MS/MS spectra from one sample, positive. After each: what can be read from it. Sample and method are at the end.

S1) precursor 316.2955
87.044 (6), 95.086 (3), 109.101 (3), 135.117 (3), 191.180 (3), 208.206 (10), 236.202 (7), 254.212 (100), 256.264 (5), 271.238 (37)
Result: Precursor loses C2H7N to 271.238. By mass alone: 87.044 C4H7O2+. Formula: undetermined. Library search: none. RT 9.1 min.

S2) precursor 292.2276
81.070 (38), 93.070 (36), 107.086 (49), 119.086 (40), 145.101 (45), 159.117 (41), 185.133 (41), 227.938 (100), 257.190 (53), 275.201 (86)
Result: Tentative composition C18H30NO2+. (p = 0.77). RT 9.1 min.
Fragment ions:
- 275.201 C18H27O2+ (NH3 lost)
- 257.190 C18H25O+ (H2O + NH3 lost)
- 159.117 C12H15+
- 145.101 C11H13+
- 119.086 C9H11+
- 107.086 C8H11+
- 93.070 C7H9+
- 81.070 C6H9+

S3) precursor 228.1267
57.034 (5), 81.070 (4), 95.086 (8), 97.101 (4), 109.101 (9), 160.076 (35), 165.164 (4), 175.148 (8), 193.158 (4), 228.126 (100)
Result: By mass alone: 165.164 C12H21+, 109.101 C8H13+, 97.101 C7H13+, 95.086 C7H11+, 81.070 C6H9+. Formula: undetermined. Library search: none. RT 9.3 min.

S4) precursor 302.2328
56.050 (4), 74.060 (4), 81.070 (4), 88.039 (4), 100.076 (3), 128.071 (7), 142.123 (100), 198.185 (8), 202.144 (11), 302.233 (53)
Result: Ion C16H32NO4+, likely [M+H]+ of C16H31NO4; structure open. (p = 0.71). RT 9.4 min.
Fragment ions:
- 302.233 precursor
- 202.144 C10H20NO3+
- 198.185 C12H24NO+
- 142.123 C8H16NO+
- 128.071 C6H10NO2+
- 88.039 C3H6NO2+
- 74.060 C3H8NO+
- 56.050 C3H6N+

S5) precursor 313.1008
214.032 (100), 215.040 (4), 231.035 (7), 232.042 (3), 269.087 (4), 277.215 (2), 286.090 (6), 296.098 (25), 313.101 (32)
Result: Tentative composition C17H17N2O2S+. (p = 0.67). RT 9.5 min.
Fragment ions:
- 313.101 precursor
- 296.098 C17H16N2OS+•
- 286.090 C16H16NO2S+ (HCN lost)
- 214.032 C12H8NOS+ (C5H9NO lost)

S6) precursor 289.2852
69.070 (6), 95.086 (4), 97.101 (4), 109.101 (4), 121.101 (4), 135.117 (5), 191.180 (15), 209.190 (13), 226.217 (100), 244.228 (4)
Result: Tentative composition C16H37N2O2+. (p = 0.62). RT 9.6 min.
Fragment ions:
- 226.217 C14H28NO+ (C2H9NO lost)
- 135.117 C10H15+
- 109.101 C8H13+
- 95.086 C7H11+
- 69.070 C5H9+

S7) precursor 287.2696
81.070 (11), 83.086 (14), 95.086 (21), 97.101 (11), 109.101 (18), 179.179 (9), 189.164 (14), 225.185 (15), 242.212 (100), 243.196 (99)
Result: Precursor loses C2H7N to 242.212. By mass alone: 109.101 C8H13+, 97.101 C7H13+, 95.086 C7H11+, 83.086 C6H11+, 81.070 C6H9+. Formula: undetermined. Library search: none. RT 9.9 min.

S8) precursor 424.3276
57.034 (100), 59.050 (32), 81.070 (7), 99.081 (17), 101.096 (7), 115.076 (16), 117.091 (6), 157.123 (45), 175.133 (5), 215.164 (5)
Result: Tentatively C=CCOCC(C)OCC(C)OCC(C)OCC(C)OCC(C)OCC(C)O (C21H42O7, [M+NH4]+). Class: Organooxygen compounds. (p = 0.61). RT 10.3 min.
Candidates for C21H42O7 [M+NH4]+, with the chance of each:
- C=CCOCC(C)OCC(C)OCC(C)OCC(C)OCC(C)OCC(C)O, p=0.61
- C=CCOC(C)COC(C)COC(C)COC(C)COC(C)COC(C)CO (in silico), p=0.03
- not listed, p=0.36
Fragment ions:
- 215.164 C12H23O3+
- 175.133 C9H19O3+
- 157.123 C9H17O2+
- 117.091 C6H13O2+
- 115.076 C6H11O2+
- 101.096 C6H13O+
- 99.081 C6H11O+
- 81.070 C6H9+
- 59.050 C3H7O+
- 57.034 C3H5O+

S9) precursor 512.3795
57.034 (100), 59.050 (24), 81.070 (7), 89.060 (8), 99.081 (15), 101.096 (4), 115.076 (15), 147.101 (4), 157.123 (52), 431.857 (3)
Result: Ion C25H54NO9+, likely [M+NH4]+ of C25H50O9; structure open. Class: Organooxygen compounds. (p = 0.87). RT 10.4 min.
Fragment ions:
- 157.123 C9H17O2+
- 115.076 C6H11O2+
- 99.081 C6H11O+
- 89.060 C4H9O2+
- 81.070 C6H9+
- 59.050 C3H7O+
- 57.034 C3H5O+

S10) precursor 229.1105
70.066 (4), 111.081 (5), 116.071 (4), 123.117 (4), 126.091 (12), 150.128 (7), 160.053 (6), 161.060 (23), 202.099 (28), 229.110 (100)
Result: Precursor loses HCN to 202.099. By mass alone: 150.128 C10H16N+, 126.091 C7H12NO+, 123.117 C9H15+, 111.081 C7H11O+, 70.066 C4H8N+. Possible markers: 70.066 (proline immonium). Tentative formulas, best first: C11H18ClN2O+ (92% of fragment height). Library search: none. RT 10.4 min.

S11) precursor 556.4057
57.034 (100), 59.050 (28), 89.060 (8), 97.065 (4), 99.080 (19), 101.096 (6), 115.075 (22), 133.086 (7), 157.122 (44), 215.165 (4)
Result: Ion C27H58NO10+, likely [M+NH4]+ of C27H54O10; structure open. (p = 0.87). RT 10.4 min.
Candidates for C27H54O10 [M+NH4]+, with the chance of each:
- C=CCOCC(C)OCC(C)OCC(C)OCC(C)OCC(C)OCC(C)OCCOCCOCCO (in silico), p=0.16
- not listed, p=0.84
Fragment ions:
- 157.122 C9H17O2+
- 133.086 C6H13O3+
- 115.075 C6H11O2+
- 101.096 C6H13O+
- 99.080 C6H11O+
- 97.065 C6H9O+
- 89.060 C4H9O2+
- 59.050 C3H7O+
- 57.034 C3H5O+

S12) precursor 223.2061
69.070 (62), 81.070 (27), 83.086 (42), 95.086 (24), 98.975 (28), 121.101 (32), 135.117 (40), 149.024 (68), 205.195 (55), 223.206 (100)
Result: Ion formula C15H27O+; adduct and structure open. (p = 1.00). RT 10.4 min.
Fragment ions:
- 223.206 precursor
- 205.195 C15H25+ (H2O lost)
- 135.117 C10H15+ (C5H12O lost)
- 121.101 C9H13+
- 95.086 C7H11+
- 83.086 C6H11+
- 81.070 C6H9+
- 69.070 C5H9+

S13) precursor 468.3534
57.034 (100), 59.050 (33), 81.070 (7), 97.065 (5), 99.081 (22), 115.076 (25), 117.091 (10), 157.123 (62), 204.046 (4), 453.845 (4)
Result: Ion C23H50NO8+, likely [M+NH4]+ of C23H46O8; structure open. Class: Organooxygen compounds. (p = 0.82). RT 10.4 min.
Fragment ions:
- 157.123 C9H17O2+
- 117.091 C6H13O2+
- 115.076 C6H11O2+
- 99.081 C6H11O+
- 97.065 C6H9O+
- 81.070 C6H9+
- 59.050 C3H7O+
- 57.034 C3H5O+

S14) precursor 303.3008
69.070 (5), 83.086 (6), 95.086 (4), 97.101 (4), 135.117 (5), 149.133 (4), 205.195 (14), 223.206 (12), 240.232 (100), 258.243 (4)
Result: Tentative composition C17H39N2O2+. (p = 0.50). RT 10.4 min.
Fragment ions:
- 258.243 C15H32NO2+ (C2H7N lost)
- 240.232 C15H30NO+ (C2H9NO lost)
- 135.117 C10H15+
- 83.086 C6H11+
- 69.070 C5H9+

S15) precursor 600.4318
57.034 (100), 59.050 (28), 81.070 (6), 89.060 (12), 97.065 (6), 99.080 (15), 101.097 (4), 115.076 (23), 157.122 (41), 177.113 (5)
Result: Ion C29H62NO11+, likely [M+NH4]+ of C29H58O11; structure open. (p = 0.86). RT 10.4 min.
Fragment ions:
- 177.113 C8H17O4+
- 157.122 C9H17O2+
- 115.076 C6H11O2+
- 101.097 C6H13O+
- 99.080 C6H11O+
- 97.065 C6H9O+
- 89.060 C4H9O2+
- 81.070 C6H9+
- 59.050 C3H7O+
- 57.034 C3H5O+

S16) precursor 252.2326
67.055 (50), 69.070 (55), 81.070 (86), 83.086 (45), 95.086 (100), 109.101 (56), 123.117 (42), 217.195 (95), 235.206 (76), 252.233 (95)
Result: A weak lead: FA 16:2 amide, C16H29NO, [M+H]+. (p = 0.54). RT 10.5 min.
Fragment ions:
- 252.233 precursor
- 235.206 C16H27O+ (NH3 lost)
- 217.195 C16H25+ (H2O + NH3 lost)
- 123.117 C9H15+
- 109.101 C8H13+
- 95.086 C7H11+
- 83.086 C6H11+
- 81.070 C6H9+
- 69.070 C5H9+
- 67.055 C5H7+

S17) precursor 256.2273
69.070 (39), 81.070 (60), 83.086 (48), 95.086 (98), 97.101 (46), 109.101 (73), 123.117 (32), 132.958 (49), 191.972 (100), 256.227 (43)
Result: Ion formula C15H30NO2+; adduct and structure open. (p = 0.99). RT 10.6 min.
Fragment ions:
- 256.227 precursor
- 123.117 C9H15+
- 109.101 C8H13+
- 97.101 C7H13+
- 95.086 C7H11+
- 83.086 C6H11+
- 81.070 C6H9+
- 69.070 C5H9+

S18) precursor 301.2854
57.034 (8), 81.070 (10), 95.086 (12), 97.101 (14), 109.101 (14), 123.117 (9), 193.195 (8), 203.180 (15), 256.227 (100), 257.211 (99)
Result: Precursor loses C2H7N to 256.227. By mass alone: 123.117 C9H15+, 109.101 C8H13+, 97.101 C7H13+, 95.086 C7H11+, 81.070 C6H9+, 57.034 C3H5O+. Formula: undetermined. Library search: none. RT 10.7 min.

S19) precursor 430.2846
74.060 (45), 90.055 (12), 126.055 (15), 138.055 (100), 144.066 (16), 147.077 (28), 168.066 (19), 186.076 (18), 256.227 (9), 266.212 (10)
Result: By mass alone: 168.066 C8H10NO3+, 147.077 C5H11N2O3+, 144.066 C6H10NO3+, 138.055 C7H8NO2+, 126.055 C6H8NO2+, 90.055 C3H8NO2+, 74.060 C3H8NO+. Formula: undetermined. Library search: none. RT 10.8 min.

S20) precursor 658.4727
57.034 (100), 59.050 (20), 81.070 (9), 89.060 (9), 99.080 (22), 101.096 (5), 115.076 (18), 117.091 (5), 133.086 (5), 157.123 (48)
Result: Ion C32H68NO12+, likely [M+NH4]+ of C32H64O12; structure open. Class: Organooxygen compounds. (p = 0.84). RT 10.8 min.
Fragment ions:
- 157.123 C9H17O2+
- 133.086 C6H13O3+
- 117.091 C6H13O2+
- 115.076 C6H11O2+
- 101.096 C6H13O+
- 99.080 C6H11O+
- 89.060 C4H9O2+
- 81.070 C6H9+
- 59.050 C3H7O+
- 57.034 C3H5O+

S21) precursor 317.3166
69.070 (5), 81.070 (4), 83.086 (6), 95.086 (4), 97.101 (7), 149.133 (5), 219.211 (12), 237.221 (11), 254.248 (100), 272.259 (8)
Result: By mass alone: 97.101 C7H13+, 83.086 C6H11+. Tentative formulas, best first: C18H41N2O2+ (86% of fragment height). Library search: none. RT 10.9 min.

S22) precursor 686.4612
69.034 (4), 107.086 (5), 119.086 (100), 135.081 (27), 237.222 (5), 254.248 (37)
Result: By mass alone: 135.081 C9H11O+, 119.086 C9H11+, 107.086 C8H11+. Tentative formulas, best first: C40H64NO8+ (81% of fragment height). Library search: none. RT 11.0 min.

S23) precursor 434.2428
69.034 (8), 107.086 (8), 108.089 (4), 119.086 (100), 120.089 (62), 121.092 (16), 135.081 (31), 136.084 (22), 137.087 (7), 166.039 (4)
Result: By mass alone: 135.081 C9H11O+, 119.086 C9H11+, 107.086 C8H11+, 69.034 C4H5O+. Tentative formulas, best first: C19H37N3O6P+ (75% of fragment height). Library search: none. RT 11.0 min.

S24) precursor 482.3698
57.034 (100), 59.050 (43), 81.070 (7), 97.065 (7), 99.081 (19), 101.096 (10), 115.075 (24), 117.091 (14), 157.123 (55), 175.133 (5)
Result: Ion C24H52NO8+, likely [M+NH4]+ of C24H48O8; structure open. Class: Organooxygen compounds. (p = 0.88). RT 11.0 min.
Candidates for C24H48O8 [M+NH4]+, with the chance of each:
- C=CCOCC(C)OCC(C)OCC(C)OCC(C)OCC(C)OCC(C)OCC(C)O (in silico), p=0.22
- not listed, p=0.78
Fragment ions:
- 175.133 C9H19O3+
- 157.123 C9H17O2+
- 117.091 C6H13O2+
- 115.075 C6H11O2+
- 101.096 C6H13O+
- 99.081 C6H11O+
- 97.065 C6H9O+
- 81.070 C6H9+
- 59.050 C3H7O+
- 57.034 C3H5O+

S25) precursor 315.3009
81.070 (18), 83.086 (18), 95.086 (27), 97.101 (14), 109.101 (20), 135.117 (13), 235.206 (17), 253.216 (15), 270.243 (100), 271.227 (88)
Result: Precursor loses C2H7N to 270.243. By mass alone: 109.101 C8H13+, 97.101 C7H13+, 95.086 C7H11+, 83.086 C6H11+, 81.070 C6H9+. Formula: undetermined. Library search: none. RT 11.1 min.

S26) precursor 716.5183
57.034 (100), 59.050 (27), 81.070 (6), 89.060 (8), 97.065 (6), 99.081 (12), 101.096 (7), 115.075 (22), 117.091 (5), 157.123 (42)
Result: Tentative composition C35H74NO13+. (p = 0.66). RT 11.1 min.
Fragment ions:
- 157.123 C9H17O2+
- 117.091 C6H13O2+
- 115.075 C6H11O2+
- 101.096 C6H13O+
- 99.081 C6H11O+
- 97.065 C6H9O+
- 89.060 C4H9O2+
- 81.070 C6H9+
- 59.050 C3H7O+
- 57.034 C3H5O+

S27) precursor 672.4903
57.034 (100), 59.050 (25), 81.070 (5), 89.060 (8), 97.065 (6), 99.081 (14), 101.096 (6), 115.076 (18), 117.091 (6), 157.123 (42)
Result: Ion C33H70NO12+, likely [M+NH4]+ of C33H66O12; structure open. (p = 0.83). RT 11.1 min.
Candidates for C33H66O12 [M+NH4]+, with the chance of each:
- CC(O)COC(C)COC(C)COC(C)COC(C)COC(C)COC(C)COC(C)COC(C)COC(C)COCC1CO1 (in silico), p=0.05
- C=CCOCC(C)OCC(C)OCC(C)OCC(C)OCC(C)OCC(C)OCC(C)OCC(C)OCCOCCOCCO (in silico), p=0.05
- not listed, p=0.90
Fragment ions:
- 157.123 C9H17O2+
- 117.091 C6H13O2+
- 115.076 C6H11O2+
- 101.096 C6H13O+
- 99.081 C6H11O+
- 97.065 C6H9O+
- 89.060 C4H9O2+
- 81.070 C6H9+
- 59.050 C3H7O+
- 57.034 C3H5O+

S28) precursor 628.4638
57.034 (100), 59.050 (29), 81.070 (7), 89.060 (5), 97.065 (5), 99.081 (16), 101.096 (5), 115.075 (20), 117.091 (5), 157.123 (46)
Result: Ion C31H66NO11+, likely [M+NH4]+ of C31H62O11; structure open. (p = 0.84). RT 11.2 min.
Fragment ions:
- 157.123 C9H17O2+
- 117.091 C6H13O2+
- 115.075 C6H11O2+
- 101.096 C6H13O+
- 99.081 C6H11O+
- 97.065 C6H9O+
- 89.060 C4H9O2+
- 81.070 C6H9+
- 59.050 C3H7O+
- 57.034 C3H5O+

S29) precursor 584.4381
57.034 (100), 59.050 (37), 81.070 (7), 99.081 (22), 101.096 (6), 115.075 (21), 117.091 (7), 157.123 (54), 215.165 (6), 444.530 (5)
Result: Ion C29H62NO10+, likely [M+NH4]+ of C29H58O10; structure open. Class: Organooxygen compounds. (p = 0.87). RT 11.2 min.
Candidates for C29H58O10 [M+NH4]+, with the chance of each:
- C=COC(C)COC(C)COC(C)COC(C)COC(C)COC(C)COC(C)COC(C)COC(C)CO, p=0.14
- C=COCC(C)OCC(C)OCC(C)OCC(C)OCC(C)OCC(C)OCC(C)OCC(C)OCC(C)O (in silico), p=0.03
- not listed, p=0.83
Fragment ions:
- 215.165 C12H23O3+
- 157.123 C9H17O2+
- 117.091 C6H13O2+
- 115.075 C6H11O2+
- 101.096 C6H13O+
- 99.081 C6H11O+
- 81.070 C6H9+
- 59.050 C3H7O+
- 57.034 C3H5O+

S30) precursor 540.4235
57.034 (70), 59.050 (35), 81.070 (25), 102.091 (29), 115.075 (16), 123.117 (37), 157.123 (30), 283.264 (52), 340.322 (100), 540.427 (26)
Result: By mass alone: 157.123 C9H17O2+, 123.117 C9H15+, 115.075 C6H11O2+, 102.091 C5H12NO+, 81.070 C6H9+, 59.050 C3H7O+, 57.034 C3H5O+. Formula: undetermined. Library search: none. RT 11.2 min.

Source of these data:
Organism or sample type: Bacteroides thetaiotaomicron
Instrument: Q Exactive
This injection: method: C18 reverse phase, positive mode, Q Exactive; extract: C18 SPE, methanol-water (1:1); time: 0 h; strain: VPI-5482; medium: PSB; treatment: Buns extract
Project: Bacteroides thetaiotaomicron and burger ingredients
